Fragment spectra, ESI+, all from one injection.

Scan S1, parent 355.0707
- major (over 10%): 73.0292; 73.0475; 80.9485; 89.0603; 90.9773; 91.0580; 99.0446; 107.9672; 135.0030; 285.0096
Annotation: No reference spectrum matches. No formula scored well. Low-mass fragments fit 99.0446 C5H7O2+, 89.0603 C4H9O2+, 73.0292 C3H5O2+. RT = 1.0 min

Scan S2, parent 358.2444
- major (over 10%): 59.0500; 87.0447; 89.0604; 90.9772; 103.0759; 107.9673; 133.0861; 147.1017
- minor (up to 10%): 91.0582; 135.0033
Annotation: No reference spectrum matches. No formula scored well. Low-mass fragments fit 103.0759 C5H11O2+, 89.0604 C4H9O2+, 87.0447 C4H7O2+, 59.0500 C3H7O+. RT = 1.0 min

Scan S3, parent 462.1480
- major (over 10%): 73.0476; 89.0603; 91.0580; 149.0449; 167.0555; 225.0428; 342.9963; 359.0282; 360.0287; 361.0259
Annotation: Likely siloxane background ion. Confidence 0.95. RT = 1.1 min

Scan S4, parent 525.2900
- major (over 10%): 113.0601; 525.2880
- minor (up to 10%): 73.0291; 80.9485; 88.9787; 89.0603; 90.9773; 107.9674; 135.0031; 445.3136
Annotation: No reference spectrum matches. No formula scored well. Low-mass fragments fit 113.0601 C6H9O2+, 89.0603 C4H9O2+, 73.0291 C3H5O2+. RT = 1.1 min

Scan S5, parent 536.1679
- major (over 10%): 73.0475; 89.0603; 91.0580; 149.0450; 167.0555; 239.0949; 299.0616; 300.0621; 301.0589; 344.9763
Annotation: Likely siloxane background ion. Confidence 0.95. RT = 1.1 min

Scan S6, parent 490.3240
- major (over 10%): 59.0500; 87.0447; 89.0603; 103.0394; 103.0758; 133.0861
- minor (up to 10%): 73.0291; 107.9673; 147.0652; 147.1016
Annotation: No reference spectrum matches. No formula scored well. Low-mass fragments fit 103.0758 C5H11O2+, 103.0394 C4H7O3+, 89.0603 C4H9O2+, 87.0447 C4H7O2+, 73.0291 C3H5O2+, 59.0500 C3H7O+. RT = 1.1 min

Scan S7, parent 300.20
- major (over 10%): 89.0603; 133.0861; 177.1123; 283.1752
- minor (up to 10%): 71.0863; 80.9486; 87.0447; 90.0636; 134.0894; 195.1229
Annotation: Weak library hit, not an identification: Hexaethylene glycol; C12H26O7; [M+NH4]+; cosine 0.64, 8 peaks. No formula scored well. Low-mass fragments fit 89.0603 C4H9O2+, 87.0447 C4H7O2+. RT = 1.1 min

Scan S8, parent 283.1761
- major (over 10%): 57.0708; 71.0864; 73.0292; 80.9485; 84.9603; 89.0603; 90.9772; 113.0602; 133.0861; 164.9308
Annotation: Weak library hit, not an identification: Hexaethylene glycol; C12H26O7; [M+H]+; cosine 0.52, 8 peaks. No formula scored well. Low-mass fragments fit 89.0603 C4H9O2+, 73.0292 C3H5O2+, 71.0864 C5H11+, 57.0708 C4H9+. RT = 1.1 min

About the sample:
Organism: Theonella swinhoei
Acquired on: Q Exactive
Study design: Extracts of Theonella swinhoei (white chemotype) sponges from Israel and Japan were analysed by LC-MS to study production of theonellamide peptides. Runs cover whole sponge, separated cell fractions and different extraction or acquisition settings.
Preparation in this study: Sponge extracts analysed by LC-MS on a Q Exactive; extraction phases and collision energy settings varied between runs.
Project: Theonella swinhoei (white chemotype)
